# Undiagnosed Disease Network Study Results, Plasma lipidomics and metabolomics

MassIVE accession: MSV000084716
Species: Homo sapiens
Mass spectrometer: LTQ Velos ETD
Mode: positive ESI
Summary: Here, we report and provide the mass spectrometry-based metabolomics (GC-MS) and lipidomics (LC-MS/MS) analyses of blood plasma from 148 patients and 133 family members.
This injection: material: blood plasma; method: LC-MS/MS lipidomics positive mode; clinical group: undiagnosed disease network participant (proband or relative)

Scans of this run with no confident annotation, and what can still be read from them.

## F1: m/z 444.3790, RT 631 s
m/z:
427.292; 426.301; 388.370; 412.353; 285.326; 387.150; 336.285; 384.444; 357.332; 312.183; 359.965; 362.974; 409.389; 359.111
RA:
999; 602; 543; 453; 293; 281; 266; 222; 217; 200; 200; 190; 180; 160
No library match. No formula scored well. Losses from the precursor: CH4O to 412.353.

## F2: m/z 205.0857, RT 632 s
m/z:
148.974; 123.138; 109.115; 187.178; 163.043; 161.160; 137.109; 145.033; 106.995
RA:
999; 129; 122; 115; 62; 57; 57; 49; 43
Best ion formula, uncertain: C12H13O3+. A better scan would help confirm this. Some main peaks are unassigned, so the spectrum may be mixed.

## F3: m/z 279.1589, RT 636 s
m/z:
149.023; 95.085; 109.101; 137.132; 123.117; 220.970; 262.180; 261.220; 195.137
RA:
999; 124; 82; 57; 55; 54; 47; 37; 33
Ion C16H23O4+, likely [M+H]+ of C16H22O4; structure open. Likely class: Benzene and substituted derivatives.
Possible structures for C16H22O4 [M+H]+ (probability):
Dibutyl phthalate, CCCCOC(=O)c1ccccc1C(=O)OCCCC 0.30
Diisobutyl phthalate, CC(C)COC(=O)c1ccccc1C(=O)OCC(C)C 0.07
MEHP, CCCCC(CC)COC(=O)c1ccccc1C(=O)O 0.05
not listed 0.58

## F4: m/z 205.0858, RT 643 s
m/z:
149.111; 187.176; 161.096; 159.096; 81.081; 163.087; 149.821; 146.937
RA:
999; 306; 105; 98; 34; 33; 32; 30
Best ion formula, uncertain: C12H13O3+. A better scan would help confirm this. Some main peaks are unassigned, so the spectrum may be mixed.

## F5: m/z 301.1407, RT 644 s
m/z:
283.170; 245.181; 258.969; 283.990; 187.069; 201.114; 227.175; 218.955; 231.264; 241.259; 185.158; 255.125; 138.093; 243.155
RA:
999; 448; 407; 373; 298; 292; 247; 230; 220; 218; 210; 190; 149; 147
Best ion formula, uncertain: C16H22NaO4+. A better scan would help confirm this. Some main peaks are unassigned, so the spectrum may be mixed.

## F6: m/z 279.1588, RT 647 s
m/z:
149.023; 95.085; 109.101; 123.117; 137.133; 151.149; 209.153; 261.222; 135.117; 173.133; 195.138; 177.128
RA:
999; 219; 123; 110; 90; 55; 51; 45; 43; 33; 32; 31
Ion C16H23O4+, likely [M+H]+ of C16H22O4; structure open. Likely class: Benzene and substituted derivatives.
Possible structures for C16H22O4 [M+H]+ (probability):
Dibutyl phthalate, CCCCOC(=O)c1ccccc1C(=O)OCCCC 0.30
Diisobutyl phthalate, CC(C)COC(=O)c1ccccc1C(=O)OCC(C)C 0.07
MEHP, CCCCC(CC)COC(=O)c1ccccc1C(=O)O 0.05
not listed 0.58

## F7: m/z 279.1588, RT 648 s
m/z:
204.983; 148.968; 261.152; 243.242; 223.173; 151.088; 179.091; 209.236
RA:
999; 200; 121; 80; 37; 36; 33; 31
Composition C16H23O4+; not identified further. A better scan would help confirm this. Some main peaks are unassigned, so the spectrum may be mixed.

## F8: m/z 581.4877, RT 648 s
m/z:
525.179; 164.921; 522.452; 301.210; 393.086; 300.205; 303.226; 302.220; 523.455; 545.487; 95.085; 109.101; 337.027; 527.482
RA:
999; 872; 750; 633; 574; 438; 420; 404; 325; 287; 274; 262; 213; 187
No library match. No formula scored well. By mass alone: 109.101 C8H13+, 95.085 C7H11+.

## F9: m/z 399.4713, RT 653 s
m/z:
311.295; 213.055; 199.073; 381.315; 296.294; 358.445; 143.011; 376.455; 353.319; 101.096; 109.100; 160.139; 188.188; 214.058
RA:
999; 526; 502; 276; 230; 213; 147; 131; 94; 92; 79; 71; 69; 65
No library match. No formula scored well. By mass alone: 101.096 C6H13O+.

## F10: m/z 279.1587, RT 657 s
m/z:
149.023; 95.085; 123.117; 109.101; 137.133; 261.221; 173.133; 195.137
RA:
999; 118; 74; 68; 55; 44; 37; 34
Fragment formulas: 149.023 C8H5O3+, 123.117 C9H15+, 109.101 C8H13+, 95.085 C7H11+. [M+H]+ of C16H22O4; a weak lead is Dibutyl phthalate, CCCCOC(=O)c1ccccc1C(=O)OCCCC or something close to it. Likely class: Benzene and substituted derivatives.
Possible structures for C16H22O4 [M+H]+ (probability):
Dibutyl phthalate, CCCCOC(=O)c1ccccc1C(=O)OCCCC 0.51
Diisobutyl phthalate, CC(C)COC(=O)c1ccccc1C(=O)OCC(C)C 0.07
MEHP, CCCCC(CC)COC(=O)c1ccccc1C(=O)O 0.05
not listed 0.37

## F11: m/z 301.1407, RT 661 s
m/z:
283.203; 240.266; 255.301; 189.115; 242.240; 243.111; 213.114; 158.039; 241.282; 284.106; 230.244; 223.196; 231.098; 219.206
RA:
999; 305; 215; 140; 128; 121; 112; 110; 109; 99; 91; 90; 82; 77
Composition C16H22NaO4+; not identified further. Another ion of the same compound would help confirm this. Some main peaks are unassigned, so the spectrum may be mixed.

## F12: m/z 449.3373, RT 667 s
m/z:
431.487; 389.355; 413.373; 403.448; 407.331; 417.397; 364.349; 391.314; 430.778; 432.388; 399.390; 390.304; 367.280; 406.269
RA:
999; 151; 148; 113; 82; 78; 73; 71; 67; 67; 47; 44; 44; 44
Best ion formula, uncertain: C26H45N2O4+. A better scan would help confirm this. Some main peaks are unassigned, so the spectrum may be mixed.

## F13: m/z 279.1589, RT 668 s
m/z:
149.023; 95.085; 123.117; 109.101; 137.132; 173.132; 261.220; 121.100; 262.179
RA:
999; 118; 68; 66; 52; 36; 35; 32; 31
Fragment formulas: 149.023 C8H5O3+, 137.132 C10H17+, 123.117 C9H15+, 109.101 C8H13+, 95.085 C7H11+. [M+H]+ of C16H22O4; a weak lead is Dibutyl phthalate, CCCCOC(=O)c1ccccc1C(=O)OCCCC or something close to it. Likely class: Benzene and substituted derivatives.
Possible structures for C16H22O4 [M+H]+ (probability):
Dibutyl phthalate, CCCCOC(=O)c1ccccc1C(=O)OCCCC 0.51
Diisobutyl phthalate, CC(C)COC(=O)c1ccccc1C(=O)OCC(C)C 0.07
MEHP, CCCCC(CC)COC(=O)c1ccccc1C(=O)O 0.05
not listed 0.37

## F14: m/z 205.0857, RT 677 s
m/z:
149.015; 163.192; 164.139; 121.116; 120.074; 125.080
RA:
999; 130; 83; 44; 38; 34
Best ion formula, uncertain: C12H13O3+. A better scan would help confirm this. Some main peaks are unassigned, so the spectrum may be mixed.

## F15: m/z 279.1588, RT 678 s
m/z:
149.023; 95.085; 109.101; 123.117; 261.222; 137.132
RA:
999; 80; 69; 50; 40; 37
[M+H]+ of C16H22O4; a weak lead is Dibutyl phthalate, CCCCOC(=O)c1ccccc1C(=O)OCCCC or something close to it. Likely class: Benzene and substituted derivatives.
Possible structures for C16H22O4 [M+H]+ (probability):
Dibutyl phthalate, CCCCOC(=O)c1ccccc1C(=O)OCCCC 0.51
Diisobutyl phthalate, CC(C)COC(=O)c1ccccc1C(=O)OCC(C)C 0.07
MEHP, CCCCC(CC)COC(=O)c1ccccc1C(=O)O 0.05
not listed 0.37

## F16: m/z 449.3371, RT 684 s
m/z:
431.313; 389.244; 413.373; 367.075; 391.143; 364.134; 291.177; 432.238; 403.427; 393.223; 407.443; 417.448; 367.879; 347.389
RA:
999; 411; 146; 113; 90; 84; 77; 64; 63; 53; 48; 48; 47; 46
Best ion formula, uncertain: C26H45N2O4+. A better scan would help confirm this. Some main peaks are unassigned, so the spectrum may be mixed.

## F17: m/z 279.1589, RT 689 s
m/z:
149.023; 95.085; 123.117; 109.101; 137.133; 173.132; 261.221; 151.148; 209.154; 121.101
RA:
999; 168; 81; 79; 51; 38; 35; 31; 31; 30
Fragment formulas: 149.023 C8H5O3+, 95.085 C7H11+. Ion C16H23O4+, likely [M+H]+ of C16H22O4; structure open. Likely class: Benzene and substituted derivatives.
Possible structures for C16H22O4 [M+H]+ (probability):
Dibutyl phthalate, CCCCOC(=O)c1ccccc1C(=O)OCCCC 0.30
Diisobutyl phthalate, CC(C)COC(=O)c1ccccc1C(=O)OCC(C)C 0.07
MEHP, CCCCC(CC)COC(=O)c1ccccc1C(=O)O 0.05
not listed 0.58

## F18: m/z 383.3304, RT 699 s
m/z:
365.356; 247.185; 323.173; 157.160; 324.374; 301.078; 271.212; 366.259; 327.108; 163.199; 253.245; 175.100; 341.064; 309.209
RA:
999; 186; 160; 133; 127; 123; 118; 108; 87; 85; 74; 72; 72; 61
Best ion formula, uncertain: C27H43O+. A better scan would help confirm this.

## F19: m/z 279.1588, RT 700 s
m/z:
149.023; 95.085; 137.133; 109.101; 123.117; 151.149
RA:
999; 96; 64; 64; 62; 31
Assigned ions: 149.023 C8H5O3+, 95.085 C7H11+. [M+H]+ of C16H22O4; a weak lead is Dibutyl phthalate, CCCCOC(=O)c1ccccc1C(=O)OCCCC or something close to it. Likely class: Benzene and substituted derivatives.
Possible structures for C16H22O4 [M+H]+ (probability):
Dibutyl phthalate, CCCCOC(=O)c1ccccc1C(=O)OCCCC 0.51
Diisobutyl phthalate, CC(C)COC(=O)c1ccccc1C(=O)OCC(C)C 0.07
MEHP, CCCCC(CC)COC(=O)c1ccccc1C(=O)O 0.05
not listed 0.37

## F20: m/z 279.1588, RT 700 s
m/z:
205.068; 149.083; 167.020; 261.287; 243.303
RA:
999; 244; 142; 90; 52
Composition C16H23O4+; not identified further. A better scan would help confirm this. Some main peaks are unassigned, so the spectrum may be mixed.

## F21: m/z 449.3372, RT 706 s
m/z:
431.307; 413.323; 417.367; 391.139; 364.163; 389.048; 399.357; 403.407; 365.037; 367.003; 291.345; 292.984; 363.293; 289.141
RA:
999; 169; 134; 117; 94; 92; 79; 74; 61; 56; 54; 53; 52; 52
Best ion formula, uncertain: C26H45N2O4+. A better scan would help confirm this.

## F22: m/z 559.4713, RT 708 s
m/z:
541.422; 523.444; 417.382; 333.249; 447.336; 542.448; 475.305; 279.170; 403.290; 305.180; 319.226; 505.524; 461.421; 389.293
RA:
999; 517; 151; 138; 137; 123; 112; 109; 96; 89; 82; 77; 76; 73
Best ion formula, uncertain: C36H63O4+. A better scan would help confirm this. Some main peaks are unassigned, so the spectrum may be mixed.

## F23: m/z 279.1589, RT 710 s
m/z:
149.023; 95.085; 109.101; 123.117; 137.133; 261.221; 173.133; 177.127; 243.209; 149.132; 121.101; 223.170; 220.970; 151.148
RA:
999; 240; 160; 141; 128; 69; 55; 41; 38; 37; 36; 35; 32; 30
Ion C16H23O4+, likely [M+H]+ of C16H22O4; structure open. Likely class: Benzene and substituted derivatives.
Possible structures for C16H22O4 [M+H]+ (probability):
Dibutyl phthalate, CCCCOC(=O)c1ccccc1C(=O)OCCCC 0.30
Diisobutyl phthalate, CC(C)COC(=O)c1ccccc1C(=O)OCC(C)C 0.10
MEHP, CCCCC(CC)COC(=O)c1ccccc1C(=O)O 0.04
not listed 0.56

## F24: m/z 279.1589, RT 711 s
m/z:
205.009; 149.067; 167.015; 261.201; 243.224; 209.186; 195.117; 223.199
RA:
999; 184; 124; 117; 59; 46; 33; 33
Best ion formula, uncertain: C16H23O4+. A better scan would help confirm this. Some main peaks are unassigned, so the spectrum may be mixed.

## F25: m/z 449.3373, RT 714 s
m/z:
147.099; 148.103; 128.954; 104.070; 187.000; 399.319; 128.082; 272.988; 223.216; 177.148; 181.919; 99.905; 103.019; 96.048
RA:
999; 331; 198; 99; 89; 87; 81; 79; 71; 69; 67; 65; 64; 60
Best ion formula, uncertain: C26H45N2O4+. A better scan would help confirm this. Some main peaks are unassigned, so the spectrum may be mixed.

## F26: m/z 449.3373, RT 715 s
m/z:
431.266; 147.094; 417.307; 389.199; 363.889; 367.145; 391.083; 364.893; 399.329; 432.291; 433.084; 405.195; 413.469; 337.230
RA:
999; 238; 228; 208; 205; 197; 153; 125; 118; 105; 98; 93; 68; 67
Best ion formula, uncertain: C26H45N2O4+. A better scan would help confirm this. Some main peaks are unassigned, so the spectrum may be mixed.

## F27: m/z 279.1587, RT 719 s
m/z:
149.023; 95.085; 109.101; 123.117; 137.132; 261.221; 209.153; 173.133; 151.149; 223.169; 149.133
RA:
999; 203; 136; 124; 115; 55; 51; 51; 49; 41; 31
Ion C16H23O4+, likely [M+H]+ of C16H22O4; structure open. Likely class: Benzene and substituted derivatives.
Possible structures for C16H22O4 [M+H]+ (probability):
Dibutyl phthalate, CCCCOC(=O)c1ccccc1C(=O)OCCCC 0.30
Diisobutyl phthalate, CC(C)COC(=O)c1ccccc1C(=O)OCC(C)C 0.07
MEHP, CCCCC(CC)COC(=O)c1ccccc1C(=O)O 0.05
not listed 0.58

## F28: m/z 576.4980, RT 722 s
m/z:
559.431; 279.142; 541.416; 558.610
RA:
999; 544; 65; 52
Composition C36H66NO4+; not identified further. A better scan would help confirm this. Some main peaks are unassigned, so the spectrum may be mixed.

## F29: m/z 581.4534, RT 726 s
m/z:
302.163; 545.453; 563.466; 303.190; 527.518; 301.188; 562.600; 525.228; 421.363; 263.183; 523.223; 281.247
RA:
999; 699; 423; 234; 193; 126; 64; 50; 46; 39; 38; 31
Best ion formula, uncertain: C36H62NaO4+. Another ion of the same compound would help confirm this.
